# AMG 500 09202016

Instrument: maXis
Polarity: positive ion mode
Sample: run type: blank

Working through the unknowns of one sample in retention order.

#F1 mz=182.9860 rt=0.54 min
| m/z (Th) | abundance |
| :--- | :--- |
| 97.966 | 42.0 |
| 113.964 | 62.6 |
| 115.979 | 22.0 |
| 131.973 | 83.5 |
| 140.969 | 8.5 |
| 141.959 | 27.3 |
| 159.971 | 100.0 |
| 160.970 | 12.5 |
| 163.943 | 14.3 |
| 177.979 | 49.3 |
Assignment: Reads as inorganic or metal-containing ion.

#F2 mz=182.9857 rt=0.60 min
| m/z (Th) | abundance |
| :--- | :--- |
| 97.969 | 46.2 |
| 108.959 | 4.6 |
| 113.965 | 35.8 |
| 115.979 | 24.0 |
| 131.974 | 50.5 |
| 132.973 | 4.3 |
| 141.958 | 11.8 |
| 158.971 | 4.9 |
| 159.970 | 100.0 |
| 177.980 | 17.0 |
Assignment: Reads as inorganic or metal-containing ion.

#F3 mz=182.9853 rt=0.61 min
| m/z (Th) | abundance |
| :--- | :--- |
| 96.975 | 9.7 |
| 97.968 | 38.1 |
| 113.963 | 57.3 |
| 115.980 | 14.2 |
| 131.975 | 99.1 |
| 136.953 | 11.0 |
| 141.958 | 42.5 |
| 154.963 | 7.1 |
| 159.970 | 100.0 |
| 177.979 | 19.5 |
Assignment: Reads as inorganic or metal-containing ion.

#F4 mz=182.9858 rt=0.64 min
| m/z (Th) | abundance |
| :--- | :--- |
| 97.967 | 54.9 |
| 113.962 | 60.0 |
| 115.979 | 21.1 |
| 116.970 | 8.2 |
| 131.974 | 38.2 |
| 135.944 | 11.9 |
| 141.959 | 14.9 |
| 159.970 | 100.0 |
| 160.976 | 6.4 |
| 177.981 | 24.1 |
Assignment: Reads as inorganic or metal-containing ion.

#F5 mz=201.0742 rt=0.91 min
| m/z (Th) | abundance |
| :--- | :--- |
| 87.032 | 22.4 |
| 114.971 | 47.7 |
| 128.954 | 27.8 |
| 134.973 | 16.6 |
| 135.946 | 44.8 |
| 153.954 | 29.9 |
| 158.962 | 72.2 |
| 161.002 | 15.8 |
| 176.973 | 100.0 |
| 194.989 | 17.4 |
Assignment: Reads as inorganic or metal-containing ion. A better scan would help confirm this.

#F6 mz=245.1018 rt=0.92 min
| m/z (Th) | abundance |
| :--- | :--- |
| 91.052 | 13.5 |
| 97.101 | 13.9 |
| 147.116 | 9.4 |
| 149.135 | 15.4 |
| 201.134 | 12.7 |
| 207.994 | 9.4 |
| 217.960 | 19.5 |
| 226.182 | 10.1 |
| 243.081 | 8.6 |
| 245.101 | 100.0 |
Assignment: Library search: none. No formula scored well.

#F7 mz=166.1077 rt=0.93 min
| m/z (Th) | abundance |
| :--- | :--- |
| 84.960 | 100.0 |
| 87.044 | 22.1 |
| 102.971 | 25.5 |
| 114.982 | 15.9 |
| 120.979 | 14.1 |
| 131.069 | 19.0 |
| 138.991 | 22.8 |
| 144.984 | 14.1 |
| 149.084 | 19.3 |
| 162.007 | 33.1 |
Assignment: Best ion formula, uncertain: C6H16NO4+. A better scan would help confirm this. Much of the strong signal is not assigned to this ion.

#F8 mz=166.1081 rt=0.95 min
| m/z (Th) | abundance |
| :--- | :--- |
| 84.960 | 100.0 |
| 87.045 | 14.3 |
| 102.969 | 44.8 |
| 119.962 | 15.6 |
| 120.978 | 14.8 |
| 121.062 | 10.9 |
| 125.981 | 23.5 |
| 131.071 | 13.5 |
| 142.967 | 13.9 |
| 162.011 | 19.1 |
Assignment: Ion C6H16NO4+, likely [M+NH4]+ of C6H12O4; structure open. Much of the strong signal is not assigned to this ion.

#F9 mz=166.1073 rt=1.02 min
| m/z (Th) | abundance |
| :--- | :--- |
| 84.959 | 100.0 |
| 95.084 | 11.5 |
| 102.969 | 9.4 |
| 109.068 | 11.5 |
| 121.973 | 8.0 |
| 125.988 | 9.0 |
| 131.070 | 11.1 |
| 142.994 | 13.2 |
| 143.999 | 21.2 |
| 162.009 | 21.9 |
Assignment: Best ion formula, uncertain: C6H16NO4+. A better scan would help confirm this. Much of the strong signal is not assigned to this ion.

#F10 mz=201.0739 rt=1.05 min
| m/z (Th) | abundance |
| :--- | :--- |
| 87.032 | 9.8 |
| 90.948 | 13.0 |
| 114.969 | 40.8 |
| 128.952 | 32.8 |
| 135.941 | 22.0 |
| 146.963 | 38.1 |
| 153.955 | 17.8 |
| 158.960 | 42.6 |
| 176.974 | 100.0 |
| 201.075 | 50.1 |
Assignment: Reads as inorganic or metal-containing ion.

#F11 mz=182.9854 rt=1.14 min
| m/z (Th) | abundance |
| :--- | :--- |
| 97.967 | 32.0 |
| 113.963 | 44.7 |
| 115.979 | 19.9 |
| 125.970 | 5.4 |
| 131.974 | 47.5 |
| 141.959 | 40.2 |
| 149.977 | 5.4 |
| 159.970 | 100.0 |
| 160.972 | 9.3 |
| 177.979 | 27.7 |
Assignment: Reads as inorganic or metal-containing ion.

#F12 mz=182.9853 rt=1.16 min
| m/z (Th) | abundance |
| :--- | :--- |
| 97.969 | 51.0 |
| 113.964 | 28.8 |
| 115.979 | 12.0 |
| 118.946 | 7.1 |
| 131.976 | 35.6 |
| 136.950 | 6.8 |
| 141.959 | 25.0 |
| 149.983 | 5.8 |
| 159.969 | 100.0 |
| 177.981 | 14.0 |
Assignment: Reads as inorganic or metal-containing ion.

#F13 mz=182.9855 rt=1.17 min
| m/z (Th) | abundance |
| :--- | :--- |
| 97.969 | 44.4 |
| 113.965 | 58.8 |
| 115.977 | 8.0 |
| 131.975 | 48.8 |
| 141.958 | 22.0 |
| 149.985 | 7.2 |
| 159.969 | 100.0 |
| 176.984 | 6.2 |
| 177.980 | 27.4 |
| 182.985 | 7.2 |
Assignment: Reads as inorganic or metal-containing ion.

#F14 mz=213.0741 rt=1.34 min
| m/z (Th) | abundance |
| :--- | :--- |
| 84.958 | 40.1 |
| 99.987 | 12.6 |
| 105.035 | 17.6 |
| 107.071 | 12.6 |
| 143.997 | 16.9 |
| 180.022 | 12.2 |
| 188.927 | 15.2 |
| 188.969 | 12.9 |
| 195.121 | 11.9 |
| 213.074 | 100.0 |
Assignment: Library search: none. No formula scored well.

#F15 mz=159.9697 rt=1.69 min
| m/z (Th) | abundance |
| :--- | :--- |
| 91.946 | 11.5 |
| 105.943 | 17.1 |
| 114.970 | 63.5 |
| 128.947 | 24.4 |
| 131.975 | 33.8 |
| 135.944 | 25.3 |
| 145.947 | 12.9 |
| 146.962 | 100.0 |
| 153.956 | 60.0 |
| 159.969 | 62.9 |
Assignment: Best ion formula, uncertain: C4H2NO4S+. A better scan would help confirm this. Much of the strong signal is not assigned to this ion.
